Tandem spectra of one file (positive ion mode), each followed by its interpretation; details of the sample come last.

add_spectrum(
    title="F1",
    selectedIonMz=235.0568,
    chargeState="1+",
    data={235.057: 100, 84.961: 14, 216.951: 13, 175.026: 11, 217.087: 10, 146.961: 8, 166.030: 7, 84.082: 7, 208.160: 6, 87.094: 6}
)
Tentative composition C7H11N2O7+. A better scan would help confirm this. Elutes at 33 s.

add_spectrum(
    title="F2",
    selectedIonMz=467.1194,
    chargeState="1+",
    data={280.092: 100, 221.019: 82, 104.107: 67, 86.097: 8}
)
Small ions: 104.107 C5H14NO+, 86.097 C5H12N+. No confident formula. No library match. Elutes at 37 s.

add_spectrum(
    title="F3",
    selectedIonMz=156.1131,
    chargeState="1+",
    data={110.072: (100, "C5H8N3+"), 113.108: (61, "C6H13N2+"), 156.113: (25, "precursor"), 114.092: (10, "C6H12NO+"), 132.959: 6, 93.045: (6, "C5H5N2+"), 95.061: (6, "C5H7N2+"), 83.061: (5, "C4H7N2+"), 132.978: 5, 114.103: (4, "C5H12N3+")}
)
Likely formula C7H13N3O ([M+H]+, ion C7H14N3O+). (p = 0.81). Elutes at 48 s.

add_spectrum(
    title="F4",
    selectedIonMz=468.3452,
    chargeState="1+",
    data={75.045: (100, "C3H7O2+"), 425.302: 74, 98.985: (70, "H4O4P+"), 327.325: 45, 85.102: (34, "C6H13+"), 155.011: (24, "C3H8O5P+"), 173.021: (20, "C3H10O6P+"), 142.027: (17, "C2H9NO4P+"), 97.102: (17, "C7H13+"), 124.016: (11, "C2H7NO3P+"), 450.334: 9, 309.201: 8, 83.086: (7, "C6H11+"), 111.117: (7, "C8H15+"), 407.293: (5, "C21H44O5P+"), 228.180: 5, 414.332: 5, 203.969: 4, 161.150: 4}
)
Tentatively the lipid LPE O-18:0 (C23H50NO6P, [M+H]+). (p = 0.68). Elutes at 409 s.

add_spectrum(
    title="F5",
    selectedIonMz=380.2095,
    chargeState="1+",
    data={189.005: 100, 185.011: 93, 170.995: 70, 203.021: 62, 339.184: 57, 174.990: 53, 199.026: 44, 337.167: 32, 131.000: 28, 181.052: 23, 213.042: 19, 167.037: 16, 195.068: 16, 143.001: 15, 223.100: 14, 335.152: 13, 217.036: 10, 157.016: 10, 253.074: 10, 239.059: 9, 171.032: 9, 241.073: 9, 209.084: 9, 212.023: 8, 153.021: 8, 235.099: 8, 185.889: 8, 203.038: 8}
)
Likely metal adduct ion. (p = 0.87). Elutes at 561 s.

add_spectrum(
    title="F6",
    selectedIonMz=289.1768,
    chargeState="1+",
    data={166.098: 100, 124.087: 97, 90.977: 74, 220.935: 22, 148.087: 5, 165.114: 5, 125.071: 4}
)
Small ions: 148.087 C8H10N3+, 124.087 C6H10N3+. No confident formula. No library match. Elutes at 843 s.

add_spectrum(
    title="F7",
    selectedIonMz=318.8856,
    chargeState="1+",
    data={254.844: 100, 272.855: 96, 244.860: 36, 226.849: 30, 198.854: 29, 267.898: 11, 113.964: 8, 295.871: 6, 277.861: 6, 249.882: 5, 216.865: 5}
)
Likely inorganic or metal-containing ion. (p = 0.80). Elutes at 855 s.

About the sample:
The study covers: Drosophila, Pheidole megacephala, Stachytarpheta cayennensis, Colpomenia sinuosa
Instrument: Q Exactive
Latitude and longitude as deposited: 21.63 N, 158.04 W
Extract: methanol-water (4:1)
Method: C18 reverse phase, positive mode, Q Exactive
Material: insect
Data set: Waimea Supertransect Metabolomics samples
